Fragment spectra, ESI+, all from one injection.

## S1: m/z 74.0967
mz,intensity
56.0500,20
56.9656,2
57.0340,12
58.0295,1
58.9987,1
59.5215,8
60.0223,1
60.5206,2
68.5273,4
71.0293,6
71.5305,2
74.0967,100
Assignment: Ion formula probably C4H12N+. This scan alone may not settle the call. Retention 174 s.

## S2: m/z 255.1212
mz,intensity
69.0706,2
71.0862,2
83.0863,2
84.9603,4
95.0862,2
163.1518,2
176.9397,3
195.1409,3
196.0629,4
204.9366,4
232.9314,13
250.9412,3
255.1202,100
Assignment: The ion is C11H20NaO5+. This ion alone may not settle the call. Retention 169 s.

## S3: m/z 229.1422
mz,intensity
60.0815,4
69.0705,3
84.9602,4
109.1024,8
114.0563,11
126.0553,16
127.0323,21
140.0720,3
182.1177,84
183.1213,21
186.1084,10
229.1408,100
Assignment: Ion formula probably C10H22NaO4+. This ion alone may not settle the call. Much of the strong signal is not assigned to this ion. Retention 168 s.

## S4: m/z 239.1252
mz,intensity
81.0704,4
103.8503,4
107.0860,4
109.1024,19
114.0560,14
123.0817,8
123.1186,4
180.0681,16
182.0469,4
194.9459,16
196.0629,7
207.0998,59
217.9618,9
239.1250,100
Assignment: C11H20NaO4+; most likely C11H20O4 as [M+Na]+. No structure assigned. (p = 0.82). Retention 168 s.
Peak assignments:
  m/z 81.0704 C6H9+
  m/z 107.0860 C8H11+
  m/z 109.1024 C8H13+
  m/z 123.0817 C8H11O+
  m/z 207.0998 C10H16NaO3+
  m/z 239.1250 C11H20NaO4+ (precursor)

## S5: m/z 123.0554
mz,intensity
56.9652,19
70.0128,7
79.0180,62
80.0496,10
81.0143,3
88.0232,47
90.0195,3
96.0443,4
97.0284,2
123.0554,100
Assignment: C6H7N2O+; most likely C6H6N2O as [M+H]+. No structure assigned. Retention 182 s.

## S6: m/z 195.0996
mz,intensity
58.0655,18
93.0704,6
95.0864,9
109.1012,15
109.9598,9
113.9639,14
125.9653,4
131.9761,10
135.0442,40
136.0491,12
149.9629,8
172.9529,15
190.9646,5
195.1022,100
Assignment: C11H15O3+; most likely C11H14O3 as [M+H]+. No structure assigned. Retention 171 s.

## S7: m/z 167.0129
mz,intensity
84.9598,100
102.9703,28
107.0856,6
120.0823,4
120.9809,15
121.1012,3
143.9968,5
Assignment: Likely inorganic or metal-containing ion. (p = 0.80). Retention 167 s.

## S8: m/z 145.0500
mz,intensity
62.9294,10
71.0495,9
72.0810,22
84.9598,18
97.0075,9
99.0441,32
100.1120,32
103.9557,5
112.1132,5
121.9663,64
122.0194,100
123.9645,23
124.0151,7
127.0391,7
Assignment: The ion is C6H9O4+. Much of the strong signal is not assigned to this ion. Retention 177 s.

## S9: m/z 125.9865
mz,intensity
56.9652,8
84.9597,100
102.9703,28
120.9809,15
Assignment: Likely calcium adduct ion: CaC3H4NO2+. (p = 0.65). Retention 167 s.

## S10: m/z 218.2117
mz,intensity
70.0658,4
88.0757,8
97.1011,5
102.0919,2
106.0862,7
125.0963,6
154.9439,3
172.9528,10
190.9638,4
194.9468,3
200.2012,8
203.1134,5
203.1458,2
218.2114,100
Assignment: The ion is C12H28NO2+. Retention 172 s.

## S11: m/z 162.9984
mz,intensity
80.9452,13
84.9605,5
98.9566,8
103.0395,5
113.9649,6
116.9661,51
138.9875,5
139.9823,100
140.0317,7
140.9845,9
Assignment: Likely inorganic or metal-containing ion. (p = 0.80). Retention 178 s.

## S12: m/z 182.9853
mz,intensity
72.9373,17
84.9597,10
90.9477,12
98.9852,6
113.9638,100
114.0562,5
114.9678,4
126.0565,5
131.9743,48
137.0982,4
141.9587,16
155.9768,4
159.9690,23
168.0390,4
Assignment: Likely inorganic or metal-containing ion. (p = 0.80). Retention 169 s.

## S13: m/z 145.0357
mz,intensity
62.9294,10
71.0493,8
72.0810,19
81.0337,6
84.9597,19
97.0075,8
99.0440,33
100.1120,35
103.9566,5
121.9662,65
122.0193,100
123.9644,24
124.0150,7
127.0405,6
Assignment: No annotation. Retention 178 s.

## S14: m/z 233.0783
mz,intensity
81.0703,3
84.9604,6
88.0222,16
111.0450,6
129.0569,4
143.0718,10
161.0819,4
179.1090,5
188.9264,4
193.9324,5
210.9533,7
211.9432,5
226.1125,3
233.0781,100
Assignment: The ion is C11H14NaO4+. This ion alone may not settle the call. Retention 180 s.

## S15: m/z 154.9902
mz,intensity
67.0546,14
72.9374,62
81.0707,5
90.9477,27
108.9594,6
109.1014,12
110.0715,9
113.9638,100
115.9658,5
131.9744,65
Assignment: Likely inorganic or metal-containing ion. (p = 0.80). Retention 181 s.

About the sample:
Source: Mus musculus
Instrument: Q-Exactive
Study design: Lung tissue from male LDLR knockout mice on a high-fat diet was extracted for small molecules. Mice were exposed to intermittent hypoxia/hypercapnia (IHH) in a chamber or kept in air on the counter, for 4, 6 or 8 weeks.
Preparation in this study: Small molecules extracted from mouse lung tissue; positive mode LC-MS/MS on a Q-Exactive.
Sample: treatment: intermittent hypoxia/hypercapnia (IHH); time: 6 weeks; genotype: LDLR knockout; material: lung tissue; setting: In chamber; method: positive mode LC-MS/MS, Q-Exactive; latitude and longitude as deposited: 32.84 N, 117.26 W; medium: high-fat diet
Title: Mouse Lung Tissue Extract
